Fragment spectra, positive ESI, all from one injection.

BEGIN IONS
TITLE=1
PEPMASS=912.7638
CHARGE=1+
67.055 27 C5H7+
69.071 16 C5H9+
79.055 9 C6H7+
81.070 33 C6H9+
83.086 12 C6H11+
91.055 6 C7H7+
93.070 12 C7H9+
95.086 32 C7H11+
97.102 8 C7H13+
107.086 8 C8H11+
109.101 14 C8H13+
121.101 11 C9H13+
123.117 7 C9H15+
133.101 4 C10H13+
135.117 8 C10H15+
149.132 4 C11H17+
601.518 100
602.522 14
END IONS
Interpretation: The ion is C57H102NO7+. Likely class: Glycerolipids. Eluted at 1060 s.

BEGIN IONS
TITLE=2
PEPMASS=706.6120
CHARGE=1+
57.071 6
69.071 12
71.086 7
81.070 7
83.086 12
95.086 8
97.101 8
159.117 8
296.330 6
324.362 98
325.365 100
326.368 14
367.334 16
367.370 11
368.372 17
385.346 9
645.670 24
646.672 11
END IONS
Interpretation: The ion is C47H80NO3+. A better scan would help confirm this. Much of the strong signal is not assigned to this ion. Eluted at 1057 s.

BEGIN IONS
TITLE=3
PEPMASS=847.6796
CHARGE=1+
67.055 15 C5H7+
69.071 9 C5H9+
71.086 3 C5H11+
79.055 6 C6H7+
81.070 18 C6H9+
83.086 9 C6H11+
92.018 4
92.024 6
93.071 7 C7H9+
95.086 14 C7H11+
100.112 11
109.102 8 C8H13+
121.102 5 C9H13+
123.117 3 C9H15+
135.117 3 C10H15+
195.036 5
567.435 5
847.677 100 C53H92NaO6+ precursor
END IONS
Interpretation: Ion formula probably C53H92NaO6+. Eluted at 1058 s.

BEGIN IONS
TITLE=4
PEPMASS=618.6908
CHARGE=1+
55.055 6 C4H7+
57.071 7 C4H9+
69.071 11 C5H9+
71.086 7 C5H11+
81.071 1 C6H9+
83.086 7 C6H11+
85.102 4 C6H13+
92.021 3
95.086 1 C7H11+
97.102 5 C7H13+
195.036 1
268.300 1 C18H38N+
310.347 9 C21H44N+
312.362 10
324.363 2 C22H46N+
338.378 9
340.393 8
618.691 100 C43H88N+ precursor
END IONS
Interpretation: Ion formula probably C43H88N+. A better scan would help confirm this. Eluted at 1061 s.

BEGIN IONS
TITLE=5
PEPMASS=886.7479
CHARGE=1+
67.055 21 C5H7+
69.071 12 C5H9+
71.086 11 C5H11+
79.055 6 C6H7+
81.070 28 C6H9+
83.086 11 C6H11+
85.102 7 C6H13+
91.055 5 C7H7+
93.070 9 C7H9+
95.086 29 C7H11+
97.101 7 C7H13+
107.086 5 C8H11+
109.101 14 C8H13+
121.101 8 C9H13+
123.117 7 C9H15+
135.117 6 C10H15+
575.503 100
576.506 14
END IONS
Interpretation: The ion is C55H100NO7+. Likely class: Glycerolipids. Eluted at 1058 s.

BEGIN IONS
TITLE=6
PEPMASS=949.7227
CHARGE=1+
67.055 13 C5H7+
69.071 4 C5H9+
79.055 6 C6H7+
81.070 15 C6H9+
83.086 7 C6H11+
91.055 7 C7H7+
93.070 6 C7H9+
95.086 13 C7H11+
100.112 14
105.070 4 C8H9+
107.086 4 C8H11+
109.101 4 C8H13+
121.101 3 C9H13+
331.262 4 C20H36NaO2+
599.501 3 C37H68NaO4+
621.487 4
669.482 6
949.725 100 C61H98NaO6+ precursor
END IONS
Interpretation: C61H98NaO6+; most likely C61H98O6 as [M+Na]+. No structure assigned. Likely class: Glycerolipids. Eluted at 1062 s.

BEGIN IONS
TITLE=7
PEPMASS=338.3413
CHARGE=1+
55.055 9 C4H7+
57.071 22 C4H9+
60.081 10 C3H10N+
69.071 32 C5H9+
71.086 22 C5H11+
81.070 22 C6H9+
83.086 37 C6H11+
85.102 10 C6H13+
95.086 19 C7H11+
97.101 30 C7H13+
109.101 12 C8H13+
111.080 10 C7H11O+
114.092 6 C6H12NO+
121.101 14 C9H13+
149.133 9 C11H17+
303.304 11
321.314 26
338.342 100 C22H44NO+ precursor
END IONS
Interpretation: C22H44NO+; most likely C22H43NO as [M+H]+. No structure assigned. Eluted at 1057 s.

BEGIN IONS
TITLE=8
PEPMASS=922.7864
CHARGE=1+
67.055 63 C5H7+
69.071 31 C5H9+
71.086 14 C5H11+
79.055 40 C6H7+
81.070 100 C6H9+
82.074 13
83.086 33 C6H11+
91.055 30 C7H7+
93.070 41 C7H9+
95.086 67 C7H11+
105.070 24 C8H9+
107.086 25 C8H11+
109.101 32 C8H13+
121.101 20 C9H13+
135.117 16 C10H15+
574.490 20
575.497 30
576.497 20
END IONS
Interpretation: C59H104NO6+; most likely C59H100O6 as [M+NH4]+. No structure assigned. Eluted at 1061 s.

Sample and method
Source: Homo sapiens
Acquired on: Q-Exactive MS
Study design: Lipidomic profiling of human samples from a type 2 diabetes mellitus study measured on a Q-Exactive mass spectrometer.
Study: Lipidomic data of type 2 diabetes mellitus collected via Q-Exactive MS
